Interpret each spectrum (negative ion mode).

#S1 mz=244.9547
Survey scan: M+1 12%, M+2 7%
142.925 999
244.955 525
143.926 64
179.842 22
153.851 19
Reads as inorganic or metal-containing ion. Confidence 0.65. Eluted at 14.0 min. Energy setting: 40.

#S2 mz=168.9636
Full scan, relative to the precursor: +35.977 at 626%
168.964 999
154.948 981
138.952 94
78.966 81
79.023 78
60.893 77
Reads as inorganic or metal-containing ion. This scan alone may not settle the call. Confidence 0.78. Eluted at 14.0 min. Energy setting: 40.

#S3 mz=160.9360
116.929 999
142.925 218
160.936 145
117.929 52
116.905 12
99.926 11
Reads as inorganic or metal-containing ion. Confidence 0.80. Eluted at 14.0 min. Energy setting: 40.

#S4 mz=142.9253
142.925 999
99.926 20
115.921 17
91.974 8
Best ion formula, uncertain: C3BrN2-. This scan alone may not settle the call. Eluted at 14.0 min. Energy setting: 40.

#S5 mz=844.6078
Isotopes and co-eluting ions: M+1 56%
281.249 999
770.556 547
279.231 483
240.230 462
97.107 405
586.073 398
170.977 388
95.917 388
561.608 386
The ion is C46H87NO10P-. This scan alone may not settle the call. Eluted at 14.0 min. Energy setting: 40.

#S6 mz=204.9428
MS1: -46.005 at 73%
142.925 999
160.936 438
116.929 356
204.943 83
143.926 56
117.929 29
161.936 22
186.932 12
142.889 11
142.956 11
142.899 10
Reads as inorganic or metal-containing ion. Confidence 0.80. Eluted at 14.0 min. Energy setting: 40.

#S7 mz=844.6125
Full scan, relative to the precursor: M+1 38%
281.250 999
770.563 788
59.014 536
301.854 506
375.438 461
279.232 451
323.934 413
The ion is C46H87NO10P-. This scan alone may not settle the call. Eluted at 14.0 min. Energy setting: 40.

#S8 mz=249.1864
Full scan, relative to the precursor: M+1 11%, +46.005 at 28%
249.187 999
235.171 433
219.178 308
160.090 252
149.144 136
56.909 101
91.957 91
The ion is C16H25O2-. This scan alone may not settle the call. Confidence 0.97. Eluted at 14.0 min. Energy setting: 40.
Peak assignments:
- 249.187 = C16H25O2- (precursor)
- 235.171 = C15H23O2- (loss of CH2)
- 160.090 = C11H12O-•

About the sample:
Sample origin: Mus musculus
Mass spectrometer: Thermo Q Exactive HF hybrid Orbitrap
Preparation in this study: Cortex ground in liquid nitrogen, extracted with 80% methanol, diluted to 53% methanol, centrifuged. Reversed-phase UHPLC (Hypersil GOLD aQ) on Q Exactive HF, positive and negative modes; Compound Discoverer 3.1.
Genotype: FMR1 knockout
Material: anterior cingulate cortex
Sample: sample source: Anterior Cingulate Cortex; chromatography: Reversed phase; Thermo Hypersil GOLD aQ (100 x 2.1mm,1.9um)
Data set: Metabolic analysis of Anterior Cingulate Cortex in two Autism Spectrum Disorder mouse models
